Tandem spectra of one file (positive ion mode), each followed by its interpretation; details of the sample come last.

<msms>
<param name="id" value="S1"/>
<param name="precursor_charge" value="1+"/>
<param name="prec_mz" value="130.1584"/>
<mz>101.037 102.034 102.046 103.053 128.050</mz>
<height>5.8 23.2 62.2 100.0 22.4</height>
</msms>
Unassigned. Retention time: 5.7 min.

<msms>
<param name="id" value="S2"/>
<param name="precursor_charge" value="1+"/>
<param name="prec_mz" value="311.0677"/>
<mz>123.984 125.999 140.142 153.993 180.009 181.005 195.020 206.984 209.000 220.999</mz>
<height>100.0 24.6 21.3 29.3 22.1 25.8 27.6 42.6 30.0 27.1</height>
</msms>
Ranked ion formulas (unconfirmed): C13H15N2O5S+ 0.10. Retention time: 6.6 min.

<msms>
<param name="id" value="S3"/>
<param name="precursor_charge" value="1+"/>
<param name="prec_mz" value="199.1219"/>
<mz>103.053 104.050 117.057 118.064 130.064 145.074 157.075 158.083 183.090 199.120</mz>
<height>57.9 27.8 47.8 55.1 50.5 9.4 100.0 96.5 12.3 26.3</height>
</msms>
Mass differences fit C3H6 to 157.075. Fragments with one fitting formula: 104.050 C7H6N+. Ranked ion formulas (unconfirmed): C13H15N2+ 0.62. If right, neutral C13H14N2, [M+H]+. Retention time: 7.3 min.

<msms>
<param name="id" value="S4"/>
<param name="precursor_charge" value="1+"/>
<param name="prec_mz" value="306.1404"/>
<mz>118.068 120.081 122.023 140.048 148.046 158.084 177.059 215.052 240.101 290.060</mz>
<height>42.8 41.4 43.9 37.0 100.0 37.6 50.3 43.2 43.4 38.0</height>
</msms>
Fragments with one fitting formula: 120.081 C8H10N+. Commonly read as 120.081 (phenylalanine immonium), though other structures fit. Retention time: 7.3 min.

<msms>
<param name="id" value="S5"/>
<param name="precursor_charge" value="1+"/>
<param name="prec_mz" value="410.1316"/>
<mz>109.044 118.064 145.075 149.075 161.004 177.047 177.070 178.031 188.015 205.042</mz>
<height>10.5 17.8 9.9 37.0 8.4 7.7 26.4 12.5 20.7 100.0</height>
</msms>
Ranked ion formulas (unconfirmed): C19H19F3N3O4+ 0.48. Retention time: 9.3 min.

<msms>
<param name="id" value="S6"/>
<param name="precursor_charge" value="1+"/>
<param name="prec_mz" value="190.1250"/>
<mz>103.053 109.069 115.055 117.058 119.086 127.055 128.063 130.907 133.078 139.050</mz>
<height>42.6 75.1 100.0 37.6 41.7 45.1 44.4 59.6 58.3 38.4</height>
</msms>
Fragments with one fitting formula: 115.055 C9H7+. Retention time: 10.1 min.

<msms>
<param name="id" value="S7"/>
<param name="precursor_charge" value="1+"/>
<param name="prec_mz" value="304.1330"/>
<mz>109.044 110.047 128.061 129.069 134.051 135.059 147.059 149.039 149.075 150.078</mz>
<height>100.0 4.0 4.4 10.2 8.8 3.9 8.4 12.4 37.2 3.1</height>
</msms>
Ranked ion formulas (unconfirmed): C17H19FNO3+ 0.30. Retention time: 10.3 min.

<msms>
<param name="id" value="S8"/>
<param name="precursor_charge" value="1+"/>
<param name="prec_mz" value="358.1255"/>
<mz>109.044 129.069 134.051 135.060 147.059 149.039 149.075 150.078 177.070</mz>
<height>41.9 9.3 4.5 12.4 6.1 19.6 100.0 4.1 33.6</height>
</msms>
Ion formula probably C20H21FNO2S+. Retention time: 12.7 min.

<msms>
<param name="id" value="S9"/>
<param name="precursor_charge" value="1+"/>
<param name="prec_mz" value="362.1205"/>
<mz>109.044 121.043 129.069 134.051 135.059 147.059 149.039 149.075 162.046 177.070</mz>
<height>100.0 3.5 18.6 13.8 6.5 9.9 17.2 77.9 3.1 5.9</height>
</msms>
Ion formula probably C19H21FNO3S+. Retention time: 13.6 min.

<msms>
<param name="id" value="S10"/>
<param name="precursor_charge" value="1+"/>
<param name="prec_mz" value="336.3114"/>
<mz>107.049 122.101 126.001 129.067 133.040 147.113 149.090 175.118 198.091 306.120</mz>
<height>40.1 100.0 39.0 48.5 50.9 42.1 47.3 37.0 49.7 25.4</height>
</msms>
Unassigned. Retention time: 18.5 min.

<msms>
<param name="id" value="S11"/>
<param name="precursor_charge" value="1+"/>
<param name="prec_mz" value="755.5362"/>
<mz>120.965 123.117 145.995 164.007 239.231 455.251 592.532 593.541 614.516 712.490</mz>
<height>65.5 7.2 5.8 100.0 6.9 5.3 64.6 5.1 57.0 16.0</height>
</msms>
Mass differences fit C2H8NO4P to 614.516. Fragments with one fitting formula: 123.117 C9H15+. Retention time: 20.1 min.

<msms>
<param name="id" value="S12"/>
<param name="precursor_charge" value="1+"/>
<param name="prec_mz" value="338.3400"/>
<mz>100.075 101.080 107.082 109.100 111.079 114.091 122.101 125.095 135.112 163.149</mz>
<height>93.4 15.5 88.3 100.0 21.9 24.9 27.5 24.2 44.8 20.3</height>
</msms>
Unassigned. Retention time: 23.1 min.

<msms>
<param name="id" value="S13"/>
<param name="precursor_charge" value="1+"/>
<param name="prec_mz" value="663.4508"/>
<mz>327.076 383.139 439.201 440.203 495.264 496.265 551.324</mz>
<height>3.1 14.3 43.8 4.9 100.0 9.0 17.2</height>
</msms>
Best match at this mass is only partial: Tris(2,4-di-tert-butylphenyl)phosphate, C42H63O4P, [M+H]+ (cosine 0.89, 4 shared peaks). Retention time: 23.3 min.

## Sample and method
Source given for the study: Environmental
Mass spectrometer: Agilent 6545 LC/Q-TOF
Medium: GAM medium
Treatment: Prasugrel
Project: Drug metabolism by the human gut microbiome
Tags: Human microbiome, drug metabolism
